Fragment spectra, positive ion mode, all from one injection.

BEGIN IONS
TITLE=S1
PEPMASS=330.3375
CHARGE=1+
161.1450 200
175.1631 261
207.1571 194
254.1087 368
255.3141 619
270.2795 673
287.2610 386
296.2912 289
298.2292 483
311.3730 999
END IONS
Tentative composition C20H44NO2+. Much of the strong signal is not assigned to this ion. It comes off at 23.8 min.

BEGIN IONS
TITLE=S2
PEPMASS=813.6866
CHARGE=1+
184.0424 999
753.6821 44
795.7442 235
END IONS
Tentative composition C47H94N2O6P+. This scan alone may not settle the call. It comes off at 23.7 min.

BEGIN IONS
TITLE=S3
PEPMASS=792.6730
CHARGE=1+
252.2696 121 C17H34N+
264.2695 999 C18H34N+
282.2802 116 C18H36NO+
614.6254 43 C42H80NO+
END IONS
Probably HexCer 42:2;O2, C48H91NO8, as [M+H-H2O]+. It comes off at 23.7 min.

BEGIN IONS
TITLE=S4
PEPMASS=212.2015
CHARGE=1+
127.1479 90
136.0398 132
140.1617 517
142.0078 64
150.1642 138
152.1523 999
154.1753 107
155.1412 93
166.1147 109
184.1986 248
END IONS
Tentative composition C13H26NO+. This scan alone may not settle the call. Much of the strong signal is not assigned to this ion. It comes off at 23.9 min.

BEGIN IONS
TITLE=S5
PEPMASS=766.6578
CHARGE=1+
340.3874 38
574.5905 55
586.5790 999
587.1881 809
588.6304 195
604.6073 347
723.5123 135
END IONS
The ion is C46H88NO7+. This scan alone may not settle the call. It comes off at 23.7 min.

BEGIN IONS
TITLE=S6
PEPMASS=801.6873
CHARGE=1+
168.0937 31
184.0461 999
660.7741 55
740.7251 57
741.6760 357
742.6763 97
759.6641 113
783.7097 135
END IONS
Tentative composition C46H94N2O6P+. This scan alone may not settle the call. It comes off at 24.1 min.

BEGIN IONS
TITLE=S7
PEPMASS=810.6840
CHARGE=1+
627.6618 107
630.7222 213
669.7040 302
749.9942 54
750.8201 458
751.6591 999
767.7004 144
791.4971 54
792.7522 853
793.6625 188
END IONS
Tentative composition C48H92NO8+. This scan alone may not settle the call. Much of the strong signal is not assigned to this ion. It comes off at 23.8 min.

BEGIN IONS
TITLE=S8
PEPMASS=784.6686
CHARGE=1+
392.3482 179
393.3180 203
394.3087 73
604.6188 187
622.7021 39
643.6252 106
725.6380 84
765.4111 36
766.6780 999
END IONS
Tentative composition C46H90NO8+. This scan alone may not settle the call. Much of the strong signal is not assigned to this ion. It comes off at 23.7 min.

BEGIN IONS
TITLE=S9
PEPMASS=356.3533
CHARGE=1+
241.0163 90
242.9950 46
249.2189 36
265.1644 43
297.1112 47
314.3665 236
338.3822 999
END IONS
The ion is C22H46NO2+. This scan alone may not settle the call. Much of the strong signal is not assigned to this ion. It comes off at 23.9 min.

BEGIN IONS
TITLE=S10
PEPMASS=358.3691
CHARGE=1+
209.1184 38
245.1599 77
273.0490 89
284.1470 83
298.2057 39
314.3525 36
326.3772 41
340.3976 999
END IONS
Tentative composition C22H48NO2+. Much of the strong signal is not assigned to this ion. It comes off at 24.1 min.

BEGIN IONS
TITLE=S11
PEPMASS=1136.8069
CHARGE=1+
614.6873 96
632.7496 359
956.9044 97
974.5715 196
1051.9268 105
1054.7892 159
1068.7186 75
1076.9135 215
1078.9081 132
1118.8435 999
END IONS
Tentative composition C60H114NO18+. This scan alone may not settle the call. Much of the strong signal is not assigned to this ion. It comes off at 23.9 min.

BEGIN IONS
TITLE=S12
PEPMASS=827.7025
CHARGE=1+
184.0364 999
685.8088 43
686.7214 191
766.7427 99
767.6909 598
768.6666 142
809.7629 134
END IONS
Tentative composition C48H96N2O6P+. This scan alone may not settle the call. It comes off at 24.0 min.

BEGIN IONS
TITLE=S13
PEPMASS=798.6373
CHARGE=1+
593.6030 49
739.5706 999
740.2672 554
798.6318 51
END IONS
Tentative composition C44H90NNaO7P+. This scan alone may not settle the call. Much of the strong signal is not assigned to this ion. It comes off at 24.1 min.

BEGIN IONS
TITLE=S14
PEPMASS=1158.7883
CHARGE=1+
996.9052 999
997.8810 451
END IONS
Tentative composition C60H113NNaO18+. Another ion of the same compound would help confirm this. It comes off at 23.9 min.

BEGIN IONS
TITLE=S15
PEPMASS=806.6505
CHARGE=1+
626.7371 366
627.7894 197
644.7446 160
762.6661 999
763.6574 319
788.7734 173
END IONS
The ion is C46H89NNaO8+. Another ion of the same compound would help confirm this. It comes off at 23.7 min.

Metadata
Sample origin: Homo sapiens
Mass spectrometer: LTQ Orbitrap Velos
Sample metadata: material: cells; time: 48 h; treatment: viral protein NSP9 plasmid; strain: HEK293T
Project: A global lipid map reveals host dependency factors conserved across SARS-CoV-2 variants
